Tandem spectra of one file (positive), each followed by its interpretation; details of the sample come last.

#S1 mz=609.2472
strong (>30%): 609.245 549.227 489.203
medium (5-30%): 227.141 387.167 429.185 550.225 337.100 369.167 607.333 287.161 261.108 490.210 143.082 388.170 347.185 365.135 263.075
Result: Losses from the precursor: C2H4O2 to 549.227, C6H12O6 to 429.185. Observed at 5.3 min.

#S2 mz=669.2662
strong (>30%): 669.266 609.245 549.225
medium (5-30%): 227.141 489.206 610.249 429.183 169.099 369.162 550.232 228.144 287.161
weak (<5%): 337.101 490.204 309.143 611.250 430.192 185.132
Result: Best ion formula, uncertain: C30H46NaO15+. A better scan would help confirm this. Observed at 5.3 min.

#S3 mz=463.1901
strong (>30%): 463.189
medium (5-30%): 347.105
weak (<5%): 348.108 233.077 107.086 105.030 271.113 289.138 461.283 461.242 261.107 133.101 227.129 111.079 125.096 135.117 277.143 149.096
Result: Best ion formula, uncertain: C22H32NaO9+. A better scan would help confirm this. Observed at 5.3 min.

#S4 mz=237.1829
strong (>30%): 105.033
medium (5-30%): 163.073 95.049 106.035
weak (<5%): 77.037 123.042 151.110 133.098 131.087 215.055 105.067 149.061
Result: Tentative formulas, best first: C15H25O2+ (50% of fragment height). Observed at 5.4 min.

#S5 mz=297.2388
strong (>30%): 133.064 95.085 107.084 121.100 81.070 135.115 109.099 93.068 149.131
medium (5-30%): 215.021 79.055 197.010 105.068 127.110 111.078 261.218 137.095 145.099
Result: Losses from the precursor: 2 H2O to 261.218. Observed at 5.5 min.

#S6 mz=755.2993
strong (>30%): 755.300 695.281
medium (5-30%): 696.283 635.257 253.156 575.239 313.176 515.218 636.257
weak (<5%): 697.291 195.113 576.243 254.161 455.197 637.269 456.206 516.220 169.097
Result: Losses from the precursor: C2H4O2 to 695.281, C6H12O6 to 575.239. Observed at 5.5 min.

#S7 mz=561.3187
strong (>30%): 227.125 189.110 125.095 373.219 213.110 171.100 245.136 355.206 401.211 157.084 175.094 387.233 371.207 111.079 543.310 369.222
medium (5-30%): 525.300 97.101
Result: Losses from the precursor: H2O to 543.310, 2 H2O to 525.300. Small ions: 97.101 C7H13+. Observed at 5.5 min.

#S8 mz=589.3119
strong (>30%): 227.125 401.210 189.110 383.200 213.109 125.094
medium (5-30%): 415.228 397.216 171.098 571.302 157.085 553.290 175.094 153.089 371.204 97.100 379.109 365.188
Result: Losses from the precursor: H2O to 571.302, 2 H2O to 553.290. Small ions: 97.100 C7H13+. Observed at 5.7 min.

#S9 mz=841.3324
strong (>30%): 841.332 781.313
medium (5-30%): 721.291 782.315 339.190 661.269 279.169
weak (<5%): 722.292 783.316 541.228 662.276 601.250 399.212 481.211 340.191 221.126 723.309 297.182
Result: Losses from the precursor: C2H4O2 to 781.313, C6H12O6 to 661.269. Observed at 5.7 min.

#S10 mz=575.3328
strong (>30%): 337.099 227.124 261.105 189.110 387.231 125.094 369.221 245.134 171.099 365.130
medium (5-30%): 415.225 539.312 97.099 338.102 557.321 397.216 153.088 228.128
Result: Losses from the precursor: H2O to 557.321, 2 H2O to 539.312. Observed at 5.7 min.

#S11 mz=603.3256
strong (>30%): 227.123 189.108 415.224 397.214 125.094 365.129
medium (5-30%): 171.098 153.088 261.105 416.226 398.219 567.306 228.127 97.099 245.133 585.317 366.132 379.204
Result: Losses from the precursor: H2O to 585.317, 2 H2O to 567.306. Observed at 5.8 min.

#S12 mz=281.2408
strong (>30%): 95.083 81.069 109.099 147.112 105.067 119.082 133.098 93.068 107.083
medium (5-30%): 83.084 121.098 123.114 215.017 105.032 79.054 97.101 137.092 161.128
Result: Not annotated. Observed at 6.1 min.

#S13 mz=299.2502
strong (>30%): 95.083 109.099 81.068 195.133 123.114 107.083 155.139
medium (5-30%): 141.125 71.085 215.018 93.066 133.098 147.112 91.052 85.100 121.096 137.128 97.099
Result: Small ions: 85.100 C6H13+, 71.085 C5H11+. Observed at 6.2 min.

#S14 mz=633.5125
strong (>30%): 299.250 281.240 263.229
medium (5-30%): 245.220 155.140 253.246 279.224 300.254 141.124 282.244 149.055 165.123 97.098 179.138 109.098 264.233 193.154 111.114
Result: Not annotated. Observed at 6.2 min.

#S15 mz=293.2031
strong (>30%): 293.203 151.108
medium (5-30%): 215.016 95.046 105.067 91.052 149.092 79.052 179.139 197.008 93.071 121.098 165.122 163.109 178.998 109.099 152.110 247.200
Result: Losses from the precursor: CH2O2 to 247.200. Small ions: 165.122 C6H17N2O3+, 93.071 C7H9+. Observed at 6.3 min.

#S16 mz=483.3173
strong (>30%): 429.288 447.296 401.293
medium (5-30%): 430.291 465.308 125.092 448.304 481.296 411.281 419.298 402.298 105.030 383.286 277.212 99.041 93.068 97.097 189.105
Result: Losses from the precursor: H2O to 465.308, 2 H2O to 447.296, 3 H2O to 429.288, CH2O2 + H2O to 419.298. Observed at 6.3 min.

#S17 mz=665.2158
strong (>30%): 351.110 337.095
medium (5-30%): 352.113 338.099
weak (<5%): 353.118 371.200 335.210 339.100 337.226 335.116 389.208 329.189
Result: Tentative formulas, best first: C42H33O8+ (100% of fragment height). Observed at 6.4 min.

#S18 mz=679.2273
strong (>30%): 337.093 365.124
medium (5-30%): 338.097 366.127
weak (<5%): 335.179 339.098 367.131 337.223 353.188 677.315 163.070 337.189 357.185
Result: Tentative formulas, best first: C32H39O16+ (94% of fragment height). Observed at 6.6 min.

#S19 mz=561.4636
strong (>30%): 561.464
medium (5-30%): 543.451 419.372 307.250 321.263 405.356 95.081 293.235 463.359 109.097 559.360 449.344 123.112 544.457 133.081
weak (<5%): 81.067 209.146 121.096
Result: Losses from the precursor: H2O to 543.451. Observed at 6.9 min.

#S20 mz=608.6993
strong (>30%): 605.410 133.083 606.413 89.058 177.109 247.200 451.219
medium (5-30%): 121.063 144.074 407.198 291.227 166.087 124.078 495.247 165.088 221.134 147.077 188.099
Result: Small ions: 89.058 C4H9O2+. Observed at 6.9 min.

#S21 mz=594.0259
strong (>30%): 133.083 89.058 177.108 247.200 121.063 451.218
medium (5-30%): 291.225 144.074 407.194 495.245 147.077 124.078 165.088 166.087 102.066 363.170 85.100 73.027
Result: Small ions: 85.100 C6H13+, 73.027 C3H5O2+. Observed at 6.9 min.

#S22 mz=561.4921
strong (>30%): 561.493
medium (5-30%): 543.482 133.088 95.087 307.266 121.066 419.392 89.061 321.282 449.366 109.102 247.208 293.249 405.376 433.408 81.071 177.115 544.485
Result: Ion formula C36H65O4+; adduct and structure open. A better scan would help confirm this. Observed at 6.9 min.
Peak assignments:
81.071 C6H9+
95.087 C7H11+
109.102 C8H13+
121.066 C8H9O+
247.208 C17H27O+
293.249 C19H33O2+
307.266 C20H35O2+
321.282 C21H37O2+
405.376 C27H49O2+
419.392 C28H51O2+
433.408 C29H53O2+
449.366 C28H49O4+
543.482 C36H63O3+
561.493 C36H65O4+ (precursor)

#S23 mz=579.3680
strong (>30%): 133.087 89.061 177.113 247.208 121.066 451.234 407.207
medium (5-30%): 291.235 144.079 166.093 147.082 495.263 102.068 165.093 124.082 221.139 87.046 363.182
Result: Small ions: 89.061 C4H9O2+, 87.046 C4H7O2+. Observed at 6.9 min.

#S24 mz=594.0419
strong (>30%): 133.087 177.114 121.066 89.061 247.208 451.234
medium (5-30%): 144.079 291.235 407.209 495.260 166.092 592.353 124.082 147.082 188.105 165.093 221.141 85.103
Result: Small ions: 89.061 C4H9O2+, 85.103 C6H13+. Observed at 6.9 min.

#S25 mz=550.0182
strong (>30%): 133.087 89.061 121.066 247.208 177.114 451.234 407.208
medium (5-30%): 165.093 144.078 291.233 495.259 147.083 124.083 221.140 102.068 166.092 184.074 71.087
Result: Small ions: 89.061 C4H9O2+, 71.087 C5H11+. Observed at 6.9 min.

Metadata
Organism: Homo sapiens
Instrument: maXis
Preparation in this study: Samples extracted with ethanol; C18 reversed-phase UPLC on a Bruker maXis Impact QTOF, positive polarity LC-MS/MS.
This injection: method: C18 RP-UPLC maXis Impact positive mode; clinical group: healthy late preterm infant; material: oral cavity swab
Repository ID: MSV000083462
